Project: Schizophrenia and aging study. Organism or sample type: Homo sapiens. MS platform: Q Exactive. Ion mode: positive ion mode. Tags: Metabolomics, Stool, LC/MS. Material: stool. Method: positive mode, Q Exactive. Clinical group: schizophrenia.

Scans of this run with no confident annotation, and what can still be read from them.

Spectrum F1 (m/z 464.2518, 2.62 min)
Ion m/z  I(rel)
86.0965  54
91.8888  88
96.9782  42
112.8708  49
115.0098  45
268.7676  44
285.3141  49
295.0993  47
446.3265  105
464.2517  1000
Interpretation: The ion is C25H35N3NaO4+. Another ion of the same compound would help confirm this.

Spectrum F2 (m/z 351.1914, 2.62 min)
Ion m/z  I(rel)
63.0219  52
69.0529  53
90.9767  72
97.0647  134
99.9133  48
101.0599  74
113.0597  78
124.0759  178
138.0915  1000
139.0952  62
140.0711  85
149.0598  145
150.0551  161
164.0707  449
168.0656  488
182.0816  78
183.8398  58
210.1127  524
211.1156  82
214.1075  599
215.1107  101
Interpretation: Tentative formulas, best first: C18H27N2O5+ (score 0.50, explains 78%). If right, neutral C18H26N2O5, [M+H]+. If C18H27N2O5+: fragment formulas: 214.1075 C10H16NO4+, 210.1127 C11H16NO3+, 182.0816 C9H12NO3+, 168.0656 C8H10NO3+, 164.0707 C9H10NO2+, 150.0551 C8H8NO2+, 149.0598 C9H9O2+, 140.0711 C7H10NO2+, 138.0915 C8H12NO+, 124.0759 C7H10NO+, 113.0597 C6H9O2+, 101.0599 C5H9O2+, 97.0647 C6H9O+.

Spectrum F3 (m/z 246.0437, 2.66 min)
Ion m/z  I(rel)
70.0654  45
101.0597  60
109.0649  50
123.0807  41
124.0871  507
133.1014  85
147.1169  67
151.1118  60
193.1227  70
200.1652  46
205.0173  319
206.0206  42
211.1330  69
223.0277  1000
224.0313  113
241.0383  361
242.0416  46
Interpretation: Low-mass fragments fit 101.0597 C5H9O2+.

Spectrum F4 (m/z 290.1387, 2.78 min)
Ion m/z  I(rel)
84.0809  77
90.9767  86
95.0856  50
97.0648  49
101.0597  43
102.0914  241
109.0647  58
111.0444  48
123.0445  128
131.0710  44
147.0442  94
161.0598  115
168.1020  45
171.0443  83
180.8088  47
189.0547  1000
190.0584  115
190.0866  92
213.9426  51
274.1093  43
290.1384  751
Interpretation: [M+H]+ of C16H19NO4; best candidate, uncertain: O=C(C=CC=Cc1ccc(O)c(O)c1)N1CCC(O)CC1. Estimated probability 0.67.
Candidates for C16H19NO4 [M+H]+, with the chance of each: O=C(C=CC=Cc1ccc(O)c(O)c1)N1CCC(O)CC1 67% | none of these 33%
Peaks: 84.0809: C5H10N+ | 95.0856: C7H11+ | 97.0648: C6H9O+ | 101.0597: C5H9O2+ | 102.0914: C5H12NO+ | 109.0647: C7H9O+ | 111.0444: C6H7O2+ | 123.0445: C7H7O2+ | 131.0710: C6H11O3+ | 147.0442: C9H7O2+ | 161.0598: C10H9O2+ | 168.1020: C9H14NO2+ | 171.0443: C11H7O2+ | 189.0547: C11H9O3+ | 190.0866: C11H12NO2+ | 290.1384: C16H20NO4+ (precursor)

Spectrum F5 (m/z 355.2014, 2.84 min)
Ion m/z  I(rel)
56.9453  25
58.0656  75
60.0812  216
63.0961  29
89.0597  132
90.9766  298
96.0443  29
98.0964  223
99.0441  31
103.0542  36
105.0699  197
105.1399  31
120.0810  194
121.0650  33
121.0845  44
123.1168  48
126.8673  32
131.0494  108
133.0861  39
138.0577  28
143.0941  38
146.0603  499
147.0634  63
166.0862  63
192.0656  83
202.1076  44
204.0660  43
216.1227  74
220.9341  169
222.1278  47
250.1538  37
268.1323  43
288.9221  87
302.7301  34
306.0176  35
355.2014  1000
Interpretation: Best ion formula, uncertain: C21H27N2O3+. Estimated probability 0.85.
Peaks: 58.0656: C3H8N+ | 60.0812: C3H10N+ | 96.0443: C5H6NO+ | 98.0964: C6H12N+ | 99.0441: C5H7O2+ | 103.0542: C8H7+ | 105.0699: C8H9+ | 120.0810: C8H10N+ | 121.0650: C8H9O+ | 123.1168: C9H15+ | 131.0494: C9H7O+ | 146.0603: C9H8NO+ | 166.0862: C9H12NO2+ | 192.0656: C10H10NO3+ | 204.0660: C11H10NO3+ | 222.1278: C16H16N+ | 355.2014: C21H27N2O3+ (precursor)

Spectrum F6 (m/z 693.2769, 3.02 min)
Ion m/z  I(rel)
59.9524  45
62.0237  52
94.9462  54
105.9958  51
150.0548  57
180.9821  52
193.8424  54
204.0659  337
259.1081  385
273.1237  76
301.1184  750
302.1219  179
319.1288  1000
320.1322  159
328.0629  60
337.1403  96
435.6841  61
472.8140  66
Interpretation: C35H41N4O11+; most likely C35H40N4O11 as [M+H]+. No structure assigned. Estimated probability 0.71.
Candidates for C35H40N4O11 [M+H]+, with the chance of each: COC(=O)C1C(=O)c2c([nH]c(Cc3[nH]c(C=O)c(C)c3CCO)c2C)C1c1[nH]c(C=C2NC(=O)C(C(O)CO)=C2CO)c(C)c1CCC(=O)O (in silico) 11% | none of these 89%
Peaks: 62.0237: CH4NO2+ | 150.0548: C8H8NO2+ | 204.0659: C11H10NO3+ | 259.1081: C14H15N2O3+ | 273.1237: C15H17N2O3+ | 301.1184: C16H17N2O4+ | 319.1288: C16H19N2O5+ | 328.0629: C8H14N3O11+ | 337.1403: C16H21N2O6+

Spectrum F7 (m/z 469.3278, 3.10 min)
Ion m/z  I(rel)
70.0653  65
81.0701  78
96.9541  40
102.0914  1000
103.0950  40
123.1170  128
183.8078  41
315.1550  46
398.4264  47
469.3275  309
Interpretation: Best ion formula, uncertain: C25H45N2O6+. Estimated probability 0.52.
Peaks: 70.0653: C4H8N+ | 81.0701: C6H9+ | 102.0914: C5H12NO+ | 123.1170: C9H15+ | 315.1550: C14H23N2O6+ | 469.3275: C25H45N2O6+ (precursor)

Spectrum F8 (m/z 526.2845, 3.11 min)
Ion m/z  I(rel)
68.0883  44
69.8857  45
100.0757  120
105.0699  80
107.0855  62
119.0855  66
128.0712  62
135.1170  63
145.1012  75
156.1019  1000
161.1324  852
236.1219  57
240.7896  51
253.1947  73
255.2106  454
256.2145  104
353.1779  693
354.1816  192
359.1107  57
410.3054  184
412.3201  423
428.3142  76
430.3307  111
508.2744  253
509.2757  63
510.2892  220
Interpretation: Neutral losses: H2O to 508.2744. Low-mass fragments fit 161.1324 C12H17+, 156.1019 C8H14NO2+, 145.1012 C11H13+, 135.1170 C10H15+, 119.0855 C9H11+, 107.0855 C8H11+, 105.0699 C8H9+, 100.0757 C5H10NO+.

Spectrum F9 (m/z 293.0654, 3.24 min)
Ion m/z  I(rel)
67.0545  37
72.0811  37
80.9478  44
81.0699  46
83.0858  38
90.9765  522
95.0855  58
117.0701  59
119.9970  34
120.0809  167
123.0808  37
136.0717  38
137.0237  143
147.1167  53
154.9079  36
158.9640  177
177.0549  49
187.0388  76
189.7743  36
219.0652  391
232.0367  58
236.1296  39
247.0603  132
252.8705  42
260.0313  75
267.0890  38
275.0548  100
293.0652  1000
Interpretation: Neutral losses: H2O to 275.0548, CH2O2 to 247.0603, C2H2O3 to 219.0652. Low-mass fragments fit 123.0808 C8H11O+, 117.0701 C9H9+, 83.0858 C6H11+, 81.0699 C6H9+, 72.0811 C4H10N+, 67.0545 C5H7+.

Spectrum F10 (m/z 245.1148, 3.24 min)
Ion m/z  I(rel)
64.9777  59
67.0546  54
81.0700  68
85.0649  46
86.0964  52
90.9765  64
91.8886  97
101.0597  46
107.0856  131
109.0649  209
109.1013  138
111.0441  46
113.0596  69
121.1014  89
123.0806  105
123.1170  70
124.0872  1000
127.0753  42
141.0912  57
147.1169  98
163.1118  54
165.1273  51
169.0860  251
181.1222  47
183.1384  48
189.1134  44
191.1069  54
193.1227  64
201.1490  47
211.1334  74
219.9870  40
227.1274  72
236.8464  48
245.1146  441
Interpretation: Best ion formula, uncertain: C13H18NaO3+. Another ion of the same compound would help confirm this.

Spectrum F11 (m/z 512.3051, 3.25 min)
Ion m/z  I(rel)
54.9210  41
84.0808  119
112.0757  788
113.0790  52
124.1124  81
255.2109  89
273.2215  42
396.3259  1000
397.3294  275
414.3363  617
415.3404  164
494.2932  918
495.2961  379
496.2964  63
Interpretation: C27H46NO6S+; most likely C27H45NO6S as [M+H]+. No structure assigned. Estimated probability 0.80.
Candidates for C27H45NO6S [M+H]+, with the chance of each: CC1CNC2C(C)C3C(CC4C5CCC6CC(OS(=O)(=O)O)CCC6(C)C5CCC43C)OC2(O)C1 (in silico) 15% | none of these 85%
Peaks: 84.0808: C5H10N+ | 112.0757: C6H10NO+ | 124.1124: C8H14N+ | 255.2109: C19H27+ | 273.2215: C19H29O+ | 414.3363: C27H44NO2+ | 494.2932: C27H44NO5S+

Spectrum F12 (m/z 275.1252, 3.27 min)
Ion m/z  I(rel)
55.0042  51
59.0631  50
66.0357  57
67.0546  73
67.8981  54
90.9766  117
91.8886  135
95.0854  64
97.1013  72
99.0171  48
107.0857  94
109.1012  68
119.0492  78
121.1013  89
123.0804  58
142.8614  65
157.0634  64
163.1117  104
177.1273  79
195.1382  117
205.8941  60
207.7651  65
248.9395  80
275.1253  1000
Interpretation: C14H20NaO4+; most likely C14H20O4 as [M+Na]+. No structure assigned. Another ion of the same compound would help confirm this. Estimated probability 0.73.
Peaks: 67.0546: C5H7+ | 95.0854: C7H11+ | 97.1013: C7H13+ | 107.0857: C8H11+ | 109.1012: C8H13+ | 119.0492: C8H7O+ | 121.1013: C9H13+ | 123.0804: C8H11O+ | 157.0634: C9H10NaO+ | 163.1117: C11H15O+ | 177.1273: C12H17O+ | 195.1382: C12H19O2+ | 275.1253: C14H20NaO4+ (precursor)

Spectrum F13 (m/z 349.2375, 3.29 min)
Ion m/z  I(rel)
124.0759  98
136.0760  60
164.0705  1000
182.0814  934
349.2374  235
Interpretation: Low-mass fragments fit 136.0760 C8H10NO+, 124.0759 C7H10NO+.

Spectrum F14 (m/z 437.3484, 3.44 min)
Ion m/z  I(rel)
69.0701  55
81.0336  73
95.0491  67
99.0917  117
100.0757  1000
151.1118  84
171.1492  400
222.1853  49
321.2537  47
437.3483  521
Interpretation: Tentative formulas, best first: C24H45N4O3+ (score 0.53, explains 93%). If right, neutral C24H44N4O3, [M+H]+. If C24H45N4O3+: fragment formulas: 321.2537 C19H33N2O2+, 222.1853 C14H24NO+, 171.1492 C9H19N2O+, 151.1118 C10H15O+, 100.0757 C5H10NO+, 99.0917 C5H11N2+, 95.0491 C6H7O+, 81.0336 C5H5O+, 69.0701 C5H9+.

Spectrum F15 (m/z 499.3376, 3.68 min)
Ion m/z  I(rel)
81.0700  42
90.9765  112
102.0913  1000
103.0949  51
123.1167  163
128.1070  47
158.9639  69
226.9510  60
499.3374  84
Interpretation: Best ion formula, uncertain: C26H47N2O7+. Another ion of the same compound would help confirm this. Estimated probability 0.63.
Peaks: 81.0700: C6H9+ | 102.0913: C5H12NO+ | 123.1167: C9H15+ | 128.1070: C7H14NO+ | 499.3374: C26H47N2O7+ (precursor)

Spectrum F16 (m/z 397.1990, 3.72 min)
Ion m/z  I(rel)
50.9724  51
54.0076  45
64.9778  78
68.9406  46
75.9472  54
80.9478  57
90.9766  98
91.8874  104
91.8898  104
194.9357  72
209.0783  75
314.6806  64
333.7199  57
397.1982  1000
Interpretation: The ion is C22H30NaO5+. Another ion of the same compound would help confirm this.
